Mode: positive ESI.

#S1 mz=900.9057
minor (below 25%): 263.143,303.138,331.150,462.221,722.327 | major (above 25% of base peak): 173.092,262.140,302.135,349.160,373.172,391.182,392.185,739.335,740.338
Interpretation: By mass alone: 173.092 C7H13N2O3+. Formula: undetermined. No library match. Retention 8.2 min.

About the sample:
Organism or sample type: Clostridium difficile
Instrument: UHPLC dionex 3000- qExactive Focus
Sample: strain: 630Δerm; time: 6 h exponential growth; material: peptidoglycan muropeptides from vegetative cells; medium: sporulation medium
Dataset: 2020 LCMS CdifficilePGs deacetylation
MassIVE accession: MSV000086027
